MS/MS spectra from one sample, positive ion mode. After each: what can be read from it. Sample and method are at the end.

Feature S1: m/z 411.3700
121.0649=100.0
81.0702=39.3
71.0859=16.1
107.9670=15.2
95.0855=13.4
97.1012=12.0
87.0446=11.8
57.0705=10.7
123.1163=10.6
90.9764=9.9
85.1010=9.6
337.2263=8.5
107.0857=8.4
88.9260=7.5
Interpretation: By mass alone: 123.1163 C9H15+, 107.0857 C8H11+, 97.1012 C7H13+, 95.0855 C7H11+, 87.0446 C4H7O2+, 85.1010 C6H13+, 81.0702 C6H9+, 71.0859 C5H11+, 57.0705 C4H9+. Elutes at 6.6 min.

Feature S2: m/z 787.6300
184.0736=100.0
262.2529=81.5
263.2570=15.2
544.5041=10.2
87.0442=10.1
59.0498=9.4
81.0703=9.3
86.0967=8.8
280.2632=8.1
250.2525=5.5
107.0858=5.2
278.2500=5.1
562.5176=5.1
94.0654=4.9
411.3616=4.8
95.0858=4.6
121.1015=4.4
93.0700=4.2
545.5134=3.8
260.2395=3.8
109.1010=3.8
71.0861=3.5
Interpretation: By mass alone: 107.0858 C8H11+, 87.0442 C4H7O2+, 86.0967 C5H12N+, 81.0703 C6H9+, 59.0498 C3H7O+. Elutes at 6.2 min.

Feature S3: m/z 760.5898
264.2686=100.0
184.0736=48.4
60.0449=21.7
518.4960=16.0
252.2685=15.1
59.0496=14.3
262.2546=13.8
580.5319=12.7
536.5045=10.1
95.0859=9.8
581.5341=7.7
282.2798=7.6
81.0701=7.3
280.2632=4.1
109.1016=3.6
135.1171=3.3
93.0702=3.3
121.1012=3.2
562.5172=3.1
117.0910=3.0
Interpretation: By mass alone: 95.0859 C7H11+, 81.0701 C6H9+, 60.0449 C2H6NO+, 59.0496 C3H7O+. Elutes at 6.0 min.

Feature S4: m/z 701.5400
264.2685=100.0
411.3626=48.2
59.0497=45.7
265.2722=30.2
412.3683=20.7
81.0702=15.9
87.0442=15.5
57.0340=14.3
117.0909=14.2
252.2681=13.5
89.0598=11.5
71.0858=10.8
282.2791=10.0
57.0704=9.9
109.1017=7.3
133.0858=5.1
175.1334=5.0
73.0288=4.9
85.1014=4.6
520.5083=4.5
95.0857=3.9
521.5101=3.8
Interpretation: By mass alone: 109.1017 C8H13+, 89.0598 C4H9O2+, 87.0442 C4H7O2+, 81.0702 C6H9+, 71.0858 C5H11+, 59.0497 C3H7O+, 57.0704 C4H9+, 57.0340 C3H5O+. Elutes at 6.1 min.

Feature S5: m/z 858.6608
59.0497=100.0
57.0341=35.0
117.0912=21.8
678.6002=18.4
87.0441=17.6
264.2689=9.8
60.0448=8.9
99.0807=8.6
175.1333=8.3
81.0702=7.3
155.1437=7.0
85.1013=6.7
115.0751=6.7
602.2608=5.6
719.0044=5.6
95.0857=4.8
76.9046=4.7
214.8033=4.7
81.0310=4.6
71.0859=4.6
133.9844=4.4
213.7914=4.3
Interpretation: Precursor loses C6H12O6 to 678.6002. By mass alone: 155.1437 C10H19O+, 99.0807 C6H11O+, 87.0441 C4H7O2+, 85.1013 C6H13+, 81.0702 C6H9+, 60.0448 C2H6NO+, 59.0497 C3H7O+, 57.0341 C3H5O+. Elutes at 7.0 min.

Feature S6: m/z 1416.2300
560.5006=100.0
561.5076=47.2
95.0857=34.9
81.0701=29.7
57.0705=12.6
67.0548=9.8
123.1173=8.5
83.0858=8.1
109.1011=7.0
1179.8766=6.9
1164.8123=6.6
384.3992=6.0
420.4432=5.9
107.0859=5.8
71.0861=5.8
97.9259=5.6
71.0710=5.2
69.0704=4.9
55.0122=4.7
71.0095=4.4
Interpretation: By mass alone: 123.1173 C9H15+, 109.1011 C8H13+, 107.0859 C8H11+, 95.0857 C7H11+, 83.0858 C6H11+, 81.0701 C6H9+, 71.0861 C5H11+, 67.0548 C5H7+, 57.0705 C4H9+. Elutes at 7.0 min.

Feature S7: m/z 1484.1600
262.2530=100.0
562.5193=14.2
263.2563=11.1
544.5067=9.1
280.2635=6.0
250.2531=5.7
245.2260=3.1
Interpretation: Ion formula probably C84H159N2O18+. (p = 0.58). Elutes at 6.2 min.
Peak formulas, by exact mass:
- m/z 280.2635 C18H34NO+
- m/z 262.2530 C18H32N+
- m/z 250.2531 C17H32N+

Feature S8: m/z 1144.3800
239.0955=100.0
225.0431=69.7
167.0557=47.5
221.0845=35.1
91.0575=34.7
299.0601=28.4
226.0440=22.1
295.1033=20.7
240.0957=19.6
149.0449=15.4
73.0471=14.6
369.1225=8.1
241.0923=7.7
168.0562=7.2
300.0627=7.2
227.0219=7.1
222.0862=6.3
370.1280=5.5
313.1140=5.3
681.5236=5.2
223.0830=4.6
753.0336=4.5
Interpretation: Reads as siloxane background ion. (p = 0.95). Elutes at 7.3 min.

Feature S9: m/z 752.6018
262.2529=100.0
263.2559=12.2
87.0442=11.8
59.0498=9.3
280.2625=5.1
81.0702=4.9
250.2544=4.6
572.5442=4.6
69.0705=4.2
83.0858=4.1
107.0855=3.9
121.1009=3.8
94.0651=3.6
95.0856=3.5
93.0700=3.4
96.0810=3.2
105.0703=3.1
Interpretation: Likely the lipid HexCer 38:3;O2 (C44H81NO8, [M+H]+). (p = 0.72). Elutes at 6.7 min.
Peak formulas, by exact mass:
- m/z 572.5442 C38H70NO2+
- m/z 280.2625 C18H34NO+
- m/z 262.2529 C18H32N+
- m/z 250.2544 C17H32N+
- m/z 87.0442 C4H7O2+
- m/z 83.0858 C6H11+
- m/z 81.0702 C6H9+
- m/z 69.0705 C5H9+
- m/z 59.0498 C3H7O+

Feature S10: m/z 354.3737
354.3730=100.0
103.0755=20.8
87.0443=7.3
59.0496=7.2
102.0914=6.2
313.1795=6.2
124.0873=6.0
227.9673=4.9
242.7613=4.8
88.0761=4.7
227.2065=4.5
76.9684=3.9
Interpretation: By mass alone: 88.0761 C4H10NO+, 87.0443 C4H7O2+, 59.0496 C3H7O+. Elutes at 6.4 min.

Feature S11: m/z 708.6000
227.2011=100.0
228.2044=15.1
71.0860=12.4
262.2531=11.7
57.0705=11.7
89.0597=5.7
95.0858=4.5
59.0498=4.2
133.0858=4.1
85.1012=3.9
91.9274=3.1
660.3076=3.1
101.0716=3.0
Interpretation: By mass alone: 89.0597 C4H9O2+, 71.0860 C5H11+, 57.0705 C4H9+. Elutes at 6.4 min.

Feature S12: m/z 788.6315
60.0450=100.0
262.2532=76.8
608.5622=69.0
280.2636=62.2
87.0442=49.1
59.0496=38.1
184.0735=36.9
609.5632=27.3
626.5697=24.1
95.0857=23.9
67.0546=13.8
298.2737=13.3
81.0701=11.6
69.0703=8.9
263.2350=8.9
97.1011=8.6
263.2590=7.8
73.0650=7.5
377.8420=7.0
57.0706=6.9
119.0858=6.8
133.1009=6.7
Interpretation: By mass alone: 133.1009 C10H13+, 119.0858 C9H11+, 97.1011 C7H13+, 95.0857 C7H11+, 87.0442 C4H7O2+, 81.0701 C6H9+, 73.0650 C4H9O+, 69.0703 C5H9+, 67.0546 C5H7+, 60.0450 C2H6NO+, 59.0496 C3H7O+, 57.0706 C4H9+. Elutes at 6.4 min.

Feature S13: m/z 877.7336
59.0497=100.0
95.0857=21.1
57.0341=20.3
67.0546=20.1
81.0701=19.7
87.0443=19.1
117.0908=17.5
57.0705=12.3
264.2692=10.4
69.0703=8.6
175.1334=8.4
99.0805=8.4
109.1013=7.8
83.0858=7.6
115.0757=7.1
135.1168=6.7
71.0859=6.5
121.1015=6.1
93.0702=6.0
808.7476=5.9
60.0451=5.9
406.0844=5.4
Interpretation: By mass alone: 135.1168 C10H15+, 121.1015 C9H13+, 115.0757 C6H11O2+, 109.1013 C8H13+, 95.0857 C7H11+, 93.0702 C7H9+, 87.0443 C4H7O2+, 83.0858 C6H11+, 81.0701 C6H9+, 71.0859 C5H11+, 69.0703 C5H9+, 67.0546 C5H7+, 60.0451 C2H6NO+, 59.0497 C3H7O+, 57.0705 C4H9+, 57.0341 C3H5O+. Elutes at 6.5 min.

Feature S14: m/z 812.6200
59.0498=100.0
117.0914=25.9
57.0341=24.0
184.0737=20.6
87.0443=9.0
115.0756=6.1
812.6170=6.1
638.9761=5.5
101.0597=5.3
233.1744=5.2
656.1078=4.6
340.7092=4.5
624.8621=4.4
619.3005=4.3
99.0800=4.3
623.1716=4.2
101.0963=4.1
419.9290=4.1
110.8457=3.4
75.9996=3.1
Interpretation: Likely the lipid HexCer 38:0;O4 (C44H87NO10, [M+Na]+). Another ion of the same compound would help confirm this. (p = 0.79). Elutes at 6.9 min.
Peak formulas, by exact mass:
- m/z 812.6170 precursor
- m/z 233.1744 C12H25O4+
- m/z 117.0914 C6H13O2+
- m/z 115.0756 C6H11O2+
- m/z 101.0963 C6H13O+
- m/z 101.0597 C5H9O2+
- m/z 99.0800 C6H11O+
- m/z 87.0443 C4H7O2+
- m/z 59.0498 C3H7O+
- m/z 57.0341 C3H5O+

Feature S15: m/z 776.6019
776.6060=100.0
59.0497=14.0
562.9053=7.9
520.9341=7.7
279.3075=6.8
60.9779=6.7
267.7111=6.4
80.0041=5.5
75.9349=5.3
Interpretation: The ion is C44H83NNaO8+. Another ion of the same compound would help confirm this. Elutes at 7.0 min.

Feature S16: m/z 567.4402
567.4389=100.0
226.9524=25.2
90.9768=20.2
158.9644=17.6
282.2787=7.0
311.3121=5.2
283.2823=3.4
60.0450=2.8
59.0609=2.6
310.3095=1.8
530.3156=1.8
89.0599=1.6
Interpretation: Ion formula probably C35H60NaO4+. Another ion of the same compound would help confirm this. Elutes at 6.9 min.

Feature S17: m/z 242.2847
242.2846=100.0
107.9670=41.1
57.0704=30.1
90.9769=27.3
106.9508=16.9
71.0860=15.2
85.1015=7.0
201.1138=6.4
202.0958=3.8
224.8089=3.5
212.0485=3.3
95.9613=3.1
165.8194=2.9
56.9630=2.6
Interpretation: The ion is C16H36N+. Elutes at 7.4 min.

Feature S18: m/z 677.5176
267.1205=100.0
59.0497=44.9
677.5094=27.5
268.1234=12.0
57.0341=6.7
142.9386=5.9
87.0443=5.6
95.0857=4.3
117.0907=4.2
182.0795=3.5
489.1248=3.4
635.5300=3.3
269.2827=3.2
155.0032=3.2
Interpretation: By mass alone: 87.0443 C4H7O2+, 59.0497 C3H7O+, 57.0341 C3H5O+. Elutes at 7.6 min.

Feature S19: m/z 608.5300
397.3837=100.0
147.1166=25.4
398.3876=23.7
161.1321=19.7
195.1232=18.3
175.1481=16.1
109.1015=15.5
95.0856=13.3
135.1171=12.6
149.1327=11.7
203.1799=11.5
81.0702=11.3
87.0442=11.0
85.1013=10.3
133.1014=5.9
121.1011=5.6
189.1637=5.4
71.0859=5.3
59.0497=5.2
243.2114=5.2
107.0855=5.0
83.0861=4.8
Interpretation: By mass alone: 161.1321 C12H17+, 149.1327 C11H17+, 147.1166 C11H15+, 135.1171 C10H15+, 133.1014 C10H13+, 121.1011 C9H13+, 109.1015 C8H13+, 95.0856 C7H11+, 87.0442 C4H7O2+, 85.1013 C6H13+, 81.0702 C6H9+, 71.0859 C5H11+, 59.0497 C3H7O+. Elutes at 7.1 min.

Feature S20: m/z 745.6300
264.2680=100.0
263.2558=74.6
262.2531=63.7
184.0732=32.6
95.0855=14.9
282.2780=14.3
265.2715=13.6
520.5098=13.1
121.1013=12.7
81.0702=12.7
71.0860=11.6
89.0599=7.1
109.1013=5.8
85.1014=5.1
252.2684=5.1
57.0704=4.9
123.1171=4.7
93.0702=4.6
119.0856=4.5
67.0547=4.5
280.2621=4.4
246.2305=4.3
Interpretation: By mass alone: 121.1013 C9H13+, 109.1013 C8H13+, 95.0855 C7H11+, 89.0599 C4H9O2+, 85.1014 C6H13+, 81.0702 C6H9+, 71.0860 C5H11+. Elutes at 6.2 min.

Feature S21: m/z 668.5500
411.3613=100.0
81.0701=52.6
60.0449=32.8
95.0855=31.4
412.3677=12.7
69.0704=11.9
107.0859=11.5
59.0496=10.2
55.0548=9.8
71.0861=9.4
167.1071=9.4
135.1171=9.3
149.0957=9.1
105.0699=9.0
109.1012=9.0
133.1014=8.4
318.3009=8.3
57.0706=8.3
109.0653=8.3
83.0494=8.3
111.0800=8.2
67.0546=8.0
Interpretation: Ion formula probably C39H74NO7+. A better scan would help confirm this. (p = 0.81). Elutes at 6.2 min.
Peak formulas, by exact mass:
- m/z 318.3009 C18H40NO3+
- m/z 167.1071 C10H15O2+
- m/z 149.0957 C10H13O+
- m/z 135.1171 C10H15+
- m/z 133.1014 C10H13+
- m/z 111.0800 C7H11O+
- m/z 109.1012 C8H13+
- m/z 109.0653 C7H9O+
- m/z 107.0859 C8H11+
- m/z 105.0699 C8H9+
- m/z 95.0855 C7H11+
- m/z 83.0494 C5H7O+
- m/z 81.0701 C6H9+
- m/z 71.0861 C5H11+
- m/z 69.0704 C5H9+
- m/z 67.0546 C5H7+
- m/z 59.0496 C3H7O+
- m/z 57.0706 C4H9+
- m/z 55.0548 C4H7+

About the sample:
Organism or sample type: Homo sapiens
Mass spectrometer: Q Exactive
Run details: time: day 4; extract: ethanol-water (9:1); method: C18 reverse phase, positive ESI, Q Exactive; material: feces
